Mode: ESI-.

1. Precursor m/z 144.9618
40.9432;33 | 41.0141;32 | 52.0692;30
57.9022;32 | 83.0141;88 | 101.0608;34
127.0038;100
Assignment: Ion formula C6H3Cl2-; adduct and structure open. May be an in-source fragment. Much of the strong signal is not assigned to this ion. Retention 1.8 min. Energy setting: 77.

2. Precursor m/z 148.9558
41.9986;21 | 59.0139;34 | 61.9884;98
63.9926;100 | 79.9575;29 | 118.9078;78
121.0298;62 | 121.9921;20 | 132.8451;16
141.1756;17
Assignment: No confident match or formula. Retention 1.8 min. Energy setting: 77.

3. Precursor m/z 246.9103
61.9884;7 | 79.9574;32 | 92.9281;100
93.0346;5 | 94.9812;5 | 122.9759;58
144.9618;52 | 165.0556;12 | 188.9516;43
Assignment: Likely inorganic or metal-containing ion. Estimated probability 0.80. Retention 1.8 min. Energy setting: 77.

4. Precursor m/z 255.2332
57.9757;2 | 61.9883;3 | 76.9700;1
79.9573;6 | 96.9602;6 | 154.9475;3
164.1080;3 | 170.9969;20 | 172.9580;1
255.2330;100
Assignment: Best ion formula, uncertain: C16H31O2-. Retention 1.8 min. Energy setting: 77.

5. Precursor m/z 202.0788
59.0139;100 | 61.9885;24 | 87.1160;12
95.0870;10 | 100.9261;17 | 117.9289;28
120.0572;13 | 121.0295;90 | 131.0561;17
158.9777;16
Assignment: No confident match or formula. Retention 1.8 min. Energy setting: 77.

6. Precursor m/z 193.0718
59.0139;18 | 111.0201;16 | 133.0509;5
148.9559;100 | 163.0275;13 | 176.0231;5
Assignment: Ion formula C7H13O6-; adduct and structure open. This scan alone may not settle the call. Much of the strong signal is not assigned to this ion. The spectrum may be mixed. Retention 1.8 min. Energy setting: 77.

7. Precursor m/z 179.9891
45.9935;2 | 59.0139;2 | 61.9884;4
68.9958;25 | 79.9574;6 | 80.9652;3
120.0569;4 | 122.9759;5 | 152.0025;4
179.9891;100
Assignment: Best ion formula, uncertain: C3F6NO-. This scan alone may not settle the call. Retention 1.8 min. Energy setting: 77.

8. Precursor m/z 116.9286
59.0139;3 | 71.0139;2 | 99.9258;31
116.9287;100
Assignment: Not annotated. Retention 1.8 min. Energy setting: 77.

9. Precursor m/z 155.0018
59.0139;100 <C2H3O2- (CH4O3S lost)> | 111.0010;5
Assignment: Best ion formula, uncertain: C3H7O5S-. This scan alone may not settle the call. Estimated probability 0.87. Retention 1.8 min. Energy setting: 77.

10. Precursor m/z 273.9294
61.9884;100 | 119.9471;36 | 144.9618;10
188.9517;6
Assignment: Likely inorganic or metal-containing ion. Estimated probability 0.80. Retention 1.8 min. Energy setting: 77.

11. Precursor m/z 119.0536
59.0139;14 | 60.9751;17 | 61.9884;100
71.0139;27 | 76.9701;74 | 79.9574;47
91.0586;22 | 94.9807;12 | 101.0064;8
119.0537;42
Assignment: No annotation. The spectrum may be mixed. Retention 1.8 min. Energy setting: 77.

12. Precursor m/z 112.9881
41.0033;76 <C2HO- (C2O3 lost)> | 68.9958;100 | 84.9931;26 <C3HO3- (CO lost)>
112.9886;44 <precursor>
Assignment: C4HO4-; most likely C4H2O4 as [M-H]-. No structure assigned. Estimated probability 0.99. Retention 1.8 min. Energy setting: 77.
Chance of each structure for C4H2O4 [M-H]-: 1,4-dioxine-2,3-dione, O=c1occoc1=O, p=0.12; O=C1C=C(O)OC1=O (in silico), p=0.09; 4-hydroxyfuran-2,3-dione, O=C1OC=C(O)C1=O, p=0.09; something else, p=0.70

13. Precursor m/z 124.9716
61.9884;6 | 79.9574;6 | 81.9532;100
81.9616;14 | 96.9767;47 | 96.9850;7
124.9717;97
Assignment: Likely inorganic or metal-containing ion. Estimated probability 0.80. Retention 1.8 min. Energy setting: 77.

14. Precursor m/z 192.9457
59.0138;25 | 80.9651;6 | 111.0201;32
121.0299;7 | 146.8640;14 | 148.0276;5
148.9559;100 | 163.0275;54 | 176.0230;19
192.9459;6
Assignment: Neutral losses: CO2 to 148.9559. Retention 1.8 min. Energy setting: 77.

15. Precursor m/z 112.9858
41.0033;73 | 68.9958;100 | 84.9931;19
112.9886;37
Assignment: Neutral losses: CO2 to 68.9958. Low-mass fragments fit 41.0033 C2HO-. Retention 1.8 min. Energy setting: 77.

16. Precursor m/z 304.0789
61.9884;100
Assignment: Ranked ion formulas (unconfirmed): C10H14N3O8- (71% of fragment height); C16H12F2NO3- (71% of fragment height). Retention 1.8 min. Energy setting: 77.

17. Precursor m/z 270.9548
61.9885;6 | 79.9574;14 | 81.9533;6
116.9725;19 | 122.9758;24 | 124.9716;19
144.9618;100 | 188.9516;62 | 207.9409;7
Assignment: Likely inorganic or metal-containing ion. Estimated probability 0.80. Retention 1.8 min. Energy setting: 77.

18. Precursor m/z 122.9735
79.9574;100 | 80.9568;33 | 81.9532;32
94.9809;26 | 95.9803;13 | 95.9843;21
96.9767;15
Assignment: Likely inorganic or metal-containing ion. Estimated probability 0.80. Retention 1.8 min. Energy setting: 77.

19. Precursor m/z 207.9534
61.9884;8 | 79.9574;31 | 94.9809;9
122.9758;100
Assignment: Likely inorganic or metal-containing ion. Estimated probability 0.80. Retention 1.8 min. Energy setting: 77.

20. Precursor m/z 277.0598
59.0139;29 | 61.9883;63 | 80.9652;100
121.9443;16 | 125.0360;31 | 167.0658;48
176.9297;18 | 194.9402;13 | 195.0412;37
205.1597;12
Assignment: Ion formula C10H14ClN2O5-; adduct and structure open. This ion alone may not settle the call. Retention 1.8 min. Energy setting: 77.

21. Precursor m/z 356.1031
59.0139;17 <C2H3O2-> | 61.9884;8 | 134.0473;100 <C5H4N5- deprotonated adenine>
Assignment: [M+CH3COO]- of C11H15N5O3S, probably 5'-methylthioadenosine, CSCC1OC(n2cnc3c(N)ncnc32)C(O)C1O. Estimated probability 0.81. Retention 1.8 min. Energy setting: 77.
Chance of each structure for C11H15N5O3S [M+CH3COO]-: 5'-methylthioadenosine, CSCC1OC(n2cnc3c(N)ncnc32)C(O)C1O, p=0.81; something else, p=0.19

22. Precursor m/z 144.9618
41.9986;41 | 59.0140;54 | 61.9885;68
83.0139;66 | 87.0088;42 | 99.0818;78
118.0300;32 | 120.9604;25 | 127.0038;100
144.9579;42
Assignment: Ion formula C6H3Cl2-; adduct and structure open. May be an in-source fragment. Much of the strong signal is not assigned to this ion. Retention 1.9 min. Energy setting: 77.

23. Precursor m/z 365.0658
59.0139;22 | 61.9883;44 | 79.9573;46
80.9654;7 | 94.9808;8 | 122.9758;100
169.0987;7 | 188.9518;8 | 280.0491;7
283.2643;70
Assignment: Low-mass fragments fit 169.0987 C8H13N2O2-, 59.0139 C2H3O2-. Retention 1.9 min. Energy setting: 77.

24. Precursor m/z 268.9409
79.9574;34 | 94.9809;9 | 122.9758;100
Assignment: Likely inorganic or metal-containing ion. Estimated probability 0.80. Retention 1.9 min. Energy setting: 77.

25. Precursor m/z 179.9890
45.9935;2 | 61.9884;4 | 68.9958;27 <CF3->
79.9573;6 | 112.0018;2 | 120.0570;2
122.9759;4 | 130.9930;1 <C3F5- (FNO lost)> | 152.0020;2
179.9890;100 <precursor>
Assignment: Best ion formula, uncertain: C3F6NO-. This scan alone may not settle the call. Estimated probability 0.77. Retention 1.9 min. Energy setting: 77.

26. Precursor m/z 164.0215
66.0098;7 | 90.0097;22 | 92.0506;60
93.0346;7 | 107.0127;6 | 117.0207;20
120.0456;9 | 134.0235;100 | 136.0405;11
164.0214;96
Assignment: Ion formula C5H2N5O2-; adduct and structure open. Retention 1.9 min. Energy setting: 77.

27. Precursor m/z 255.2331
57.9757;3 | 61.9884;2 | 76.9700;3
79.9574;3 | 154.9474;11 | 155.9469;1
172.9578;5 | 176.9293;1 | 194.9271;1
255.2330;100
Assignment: Ion formula C16H31O2-; adduct and structure open. This scan alone may not settle the call. Retention 1.9 min. Energy setting: 77.

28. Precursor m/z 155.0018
59.0139;100 <C2H3O2- (CH4O3S lost)> | 76.9702;6 <CHO2S- (C2H6O3 lost)> | 111.0008;12
Assignment: Best ion formula, uncertain: C3H7O5S-. This scan alone may not settle the call. Estimated probability 0.87. Retention 1.9 min. Energy setting: 77.

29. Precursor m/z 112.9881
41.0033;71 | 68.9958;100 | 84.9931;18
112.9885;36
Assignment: C4HO4-; most likely C4H2O4 as [M-H]-. No structure assigned. Retention 1.9 min. Energy setting: 77.

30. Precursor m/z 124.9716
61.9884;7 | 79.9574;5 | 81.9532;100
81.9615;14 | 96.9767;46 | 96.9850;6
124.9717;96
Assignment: Likely inorganic or metal-containing ion. Estimated probability 0.80. Retention 1.9 min. Energy setting: 77.

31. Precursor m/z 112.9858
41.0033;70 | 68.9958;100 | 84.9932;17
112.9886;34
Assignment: Neutral losses: CO2 to 68.9958. Low-mass fragments fit 41.0033 C2HO-. Retention 1.9 min. Energy setting: 77.

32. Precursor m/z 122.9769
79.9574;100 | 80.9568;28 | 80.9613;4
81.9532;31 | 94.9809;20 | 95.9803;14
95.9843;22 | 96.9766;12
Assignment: Likely inorganic or metal-containing ion. Estimated probability 0.80. Retention 1.9 min. Energy setting: 77.

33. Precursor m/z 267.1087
59.0139;100 <C2H3O2-> | 61.9884;8 | 79.9574;7
89.0243;14 <C3H5O3-> | 91.0401;99 <C3H7O3-> | 122.9759;8
Assignment: Best ion formula, uncertain: C10H19O8-. Estimated probability 0.67. Retention 1.9 min. Energy setting: 77.

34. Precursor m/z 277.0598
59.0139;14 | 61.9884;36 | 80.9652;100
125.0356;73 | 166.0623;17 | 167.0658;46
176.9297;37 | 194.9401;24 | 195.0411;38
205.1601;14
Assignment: Ion formula C10H14ClN2O5-; adduct and structure open. This ion alone may not settle the call. Retention 1.9 min. Energy setting: 77.

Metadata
Species: Mus musculus
Mass spectrometer: Thermo orbitrap exploris 240
Genotype: control (empty vector)
Treatment: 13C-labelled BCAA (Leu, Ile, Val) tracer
Time: 24 h
Material: differentiated brown adipocytes
Run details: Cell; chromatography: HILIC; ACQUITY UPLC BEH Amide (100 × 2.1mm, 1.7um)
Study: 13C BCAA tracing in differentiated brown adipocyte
